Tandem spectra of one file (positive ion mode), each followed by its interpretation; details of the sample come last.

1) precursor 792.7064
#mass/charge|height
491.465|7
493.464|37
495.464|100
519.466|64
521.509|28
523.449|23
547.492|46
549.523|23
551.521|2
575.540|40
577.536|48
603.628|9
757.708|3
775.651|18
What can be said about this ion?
Tentative composition C49H94NO6+. Elutes at 26.6 min.
Fragment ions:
- 519.466 C33H61NO3+•
- 547.492 C32H67O6+
- 549.523 C36H69O3+
- 575.540 C38H71O3+

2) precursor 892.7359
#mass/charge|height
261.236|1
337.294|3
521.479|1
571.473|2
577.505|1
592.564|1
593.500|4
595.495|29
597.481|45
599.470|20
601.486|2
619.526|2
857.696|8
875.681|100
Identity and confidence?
Tentative composition C57H98NO6+. Some main peaks are unassigned, so the spectrum may be mixed. Elutes at 25.9 min.

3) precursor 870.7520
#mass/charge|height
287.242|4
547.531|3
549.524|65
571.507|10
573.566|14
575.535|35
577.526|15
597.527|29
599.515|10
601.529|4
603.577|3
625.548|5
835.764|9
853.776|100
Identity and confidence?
Composition C55H100NO6+; not identified further. This scan alone may not settle the call. Elutes at 26.9 min.

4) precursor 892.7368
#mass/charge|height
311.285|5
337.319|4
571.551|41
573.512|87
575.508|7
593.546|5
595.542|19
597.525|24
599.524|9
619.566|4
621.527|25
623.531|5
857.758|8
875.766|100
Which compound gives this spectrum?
Tentative composition C57H98NO6+. This scan alone may not settle the call. Elutes at 26.1 min.
Fragment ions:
- 573.512 C37H67NO3+•
- 597.525 C40H69O3+
- 599.524 C36H71O6+
- 619.566 C40H75O4+

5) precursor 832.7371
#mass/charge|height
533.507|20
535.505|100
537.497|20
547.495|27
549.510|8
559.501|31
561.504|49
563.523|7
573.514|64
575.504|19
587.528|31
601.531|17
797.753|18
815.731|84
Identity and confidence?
Composition C52H98NO6+; not identified further. This scan alone may not settle the call. Elutes at 26.9 min.

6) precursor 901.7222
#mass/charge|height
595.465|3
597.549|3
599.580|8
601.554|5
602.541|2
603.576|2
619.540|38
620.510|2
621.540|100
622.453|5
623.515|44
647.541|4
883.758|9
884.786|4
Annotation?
Composition C57H98NaO6+; not identified further. This scan alone may not settle the call. Elutes at 26.8 min.

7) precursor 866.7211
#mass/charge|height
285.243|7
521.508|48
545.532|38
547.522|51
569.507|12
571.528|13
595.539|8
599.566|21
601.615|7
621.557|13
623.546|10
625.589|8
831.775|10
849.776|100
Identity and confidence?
Tentative composition C55H96NO6+. Elutes at 26.1 min.

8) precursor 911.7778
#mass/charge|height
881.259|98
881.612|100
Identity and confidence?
Composition C57H103N2O6+; not identified further. Another ion of the same compound would help confirm this. Elutes at 26.7 min.

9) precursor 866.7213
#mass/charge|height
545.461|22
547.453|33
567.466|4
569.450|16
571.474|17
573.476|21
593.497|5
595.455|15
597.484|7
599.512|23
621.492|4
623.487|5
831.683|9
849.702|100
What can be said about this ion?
Composition C55H96NO6+; not identified further. Elutes at 26.0 min.

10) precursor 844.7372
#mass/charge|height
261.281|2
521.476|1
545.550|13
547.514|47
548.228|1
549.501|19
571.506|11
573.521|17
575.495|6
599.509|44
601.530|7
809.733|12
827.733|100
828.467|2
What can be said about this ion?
Composition C53H98NO6+; not identified further. This scan alone may not settle the call. Elutes at 26.7 min.

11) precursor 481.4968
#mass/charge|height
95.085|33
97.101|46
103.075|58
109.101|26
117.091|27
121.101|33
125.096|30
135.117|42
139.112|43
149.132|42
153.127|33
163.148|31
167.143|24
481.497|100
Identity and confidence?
Tentative composition C32H65O2+. Class: Fatty Acyls. Elutes at 25.8 min.
Fragment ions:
- 95.085 C7H11+
- 97.101 C7H13+
- 103.075 C5H11O2+
- 109.101 C8H13+
- 117.091 C6H13O2+
- 121.101 C9H13+
- 125.096 C8H13O+
- 135.117 C10H15+
- 139.112 C9H15O+
- 149.132 C11H17+
- 153.127 C10H17O+
- 163.148 C12H19+
- 167.143 C11H19O+
- 481.497 precursor

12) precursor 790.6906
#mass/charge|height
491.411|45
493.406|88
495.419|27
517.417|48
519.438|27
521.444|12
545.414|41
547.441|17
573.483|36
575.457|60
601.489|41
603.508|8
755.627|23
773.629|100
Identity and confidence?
Composition C49H92NO6+; not identified further. Some main peaks are unassigned, so the spectrum may be mixed. Elutes at 26.0 min.

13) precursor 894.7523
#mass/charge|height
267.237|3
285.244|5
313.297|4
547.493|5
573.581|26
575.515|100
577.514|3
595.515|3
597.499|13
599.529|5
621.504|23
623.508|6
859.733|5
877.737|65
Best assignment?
Composition C57H100NO6+; not identified further. This scan alone may not settle the call. Elutes at 26.6 min.

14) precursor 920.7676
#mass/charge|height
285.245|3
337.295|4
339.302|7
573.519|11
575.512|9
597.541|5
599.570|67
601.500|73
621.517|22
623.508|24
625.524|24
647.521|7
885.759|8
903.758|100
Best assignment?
Tentative composition C59H102NO6+. Some main peaks are unassigned, so the spectrum may be mixed. Elutes at 26.7 min.

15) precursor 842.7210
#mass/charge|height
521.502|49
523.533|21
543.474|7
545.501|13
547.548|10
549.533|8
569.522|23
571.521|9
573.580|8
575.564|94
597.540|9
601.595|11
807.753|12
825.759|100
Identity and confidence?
Tentative composition C53H96NO6+. This scan alone may not settle the call. Elutes at 26.5 min.

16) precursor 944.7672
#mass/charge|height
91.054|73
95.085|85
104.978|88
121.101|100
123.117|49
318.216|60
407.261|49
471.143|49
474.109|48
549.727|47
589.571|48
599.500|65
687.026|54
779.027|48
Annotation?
Composition C61H102NO6+; not identified further. Elutes at 26.3 min.

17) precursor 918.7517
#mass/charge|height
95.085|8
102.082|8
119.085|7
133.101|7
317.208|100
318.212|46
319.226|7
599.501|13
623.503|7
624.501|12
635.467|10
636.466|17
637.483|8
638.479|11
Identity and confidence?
Tentative composition C59H100NO6+. Elutes at 26.1 min.

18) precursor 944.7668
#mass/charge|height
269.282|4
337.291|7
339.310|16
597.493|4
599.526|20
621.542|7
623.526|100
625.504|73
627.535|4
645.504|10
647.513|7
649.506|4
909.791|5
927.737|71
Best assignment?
Tentative composition C61H102NO6+. Elutes at 26.5 min.
Fragment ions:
- 599.526 C36H71O6+
- 623.526 C38H71O6+
- 625.504 C40H67NO4+•

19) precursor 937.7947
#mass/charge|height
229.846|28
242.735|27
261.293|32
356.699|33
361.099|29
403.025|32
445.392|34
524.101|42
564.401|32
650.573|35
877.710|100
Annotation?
Tentative composition C59H105N2O6+. Another ion of the same compound would help confirm this. Elutes at 26.7 min.

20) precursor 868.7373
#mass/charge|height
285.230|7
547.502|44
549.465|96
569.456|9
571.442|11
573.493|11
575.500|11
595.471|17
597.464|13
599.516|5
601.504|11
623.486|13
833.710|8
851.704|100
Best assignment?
Composition C55H98NO6+; not identified further. Elutes at 26.5 min.

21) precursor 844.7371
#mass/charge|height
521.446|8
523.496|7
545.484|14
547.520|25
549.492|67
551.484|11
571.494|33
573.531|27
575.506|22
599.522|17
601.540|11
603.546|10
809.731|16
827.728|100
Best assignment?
Composition C53H98NO6+; not identified further. This scan alone may not settle the call. Elutes at 26.8 min.

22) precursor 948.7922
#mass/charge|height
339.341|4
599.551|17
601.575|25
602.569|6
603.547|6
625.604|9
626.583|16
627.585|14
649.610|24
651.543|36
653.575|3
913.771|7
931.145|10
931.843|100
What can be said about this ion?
Tentative composition C61H104NO6+. The selected precursor is its M+2 isotope peak. Elutes at 26.9 min.

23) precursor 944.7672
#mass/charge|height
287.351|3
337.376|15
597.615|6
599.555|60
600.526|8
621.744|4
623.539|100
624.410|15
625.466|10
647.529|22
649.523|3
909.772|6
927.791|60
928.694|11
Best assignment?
Tentative composition C61H102NO6+. Elutes at 26.3 min.
Fragment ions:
- 597.615 C39H81O3+
- 599.555 C44H71+
- 623.539 C42H71O3+
- 647.529 C43H69NO3+•

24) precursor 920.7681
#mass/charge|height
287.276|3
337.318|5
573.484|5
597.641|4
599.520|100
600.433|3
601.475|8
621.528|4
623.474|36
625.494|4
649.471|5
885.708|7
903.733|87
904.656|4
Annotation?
Tentative composition C59H102NO6+. This scan alone may not settle the call. Elutes at 26.5 min.

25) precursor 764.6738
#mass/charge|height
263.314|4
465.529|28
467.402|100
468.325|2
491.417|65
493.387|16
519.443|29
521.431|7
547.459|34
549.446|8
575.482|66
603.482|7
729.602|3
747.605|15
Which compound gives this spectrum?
Composition C47H90NO6+; not identified further. This scan alone may not settle the call. Some main peaks are unassigned, so the spectrum may be mixed. Elutes at 25.9 min.

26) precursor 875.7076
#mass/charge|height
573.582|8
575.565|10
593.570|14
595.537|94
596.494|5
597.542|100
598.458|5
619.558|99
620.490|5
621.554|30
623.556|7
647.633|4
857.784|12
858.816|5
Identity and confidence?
Composition C55H96NaO6+; not identified further. This scan alone may not settle the call. Elutes at 26.8 min.

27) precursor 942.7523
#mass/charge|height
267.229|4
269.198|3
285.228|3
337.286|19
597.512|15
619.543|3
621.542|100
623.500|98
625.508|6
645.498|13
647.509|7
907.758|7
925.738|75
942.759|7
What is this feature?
Tentative composition C61H100NO6+. This scan alone may not settle the call. Elutes at 26.0 min.

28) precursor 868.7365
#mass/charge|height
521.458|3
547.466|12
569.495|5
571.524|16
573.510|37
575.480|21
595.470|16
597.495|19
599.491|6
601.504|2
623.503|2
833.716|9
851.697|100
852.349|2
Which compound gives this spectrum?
Composition C55H98NO6+; not identified further. Elutes at 26.4 min.

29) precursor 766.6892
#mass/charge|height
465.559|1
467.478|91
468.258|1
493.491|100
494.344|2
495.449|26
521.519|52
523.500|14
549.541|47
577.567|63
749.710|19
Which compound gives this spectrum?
Tentative composition C47H92NO6+. Elutes at 26.4 min.

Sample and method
Source: Homo sapiens
This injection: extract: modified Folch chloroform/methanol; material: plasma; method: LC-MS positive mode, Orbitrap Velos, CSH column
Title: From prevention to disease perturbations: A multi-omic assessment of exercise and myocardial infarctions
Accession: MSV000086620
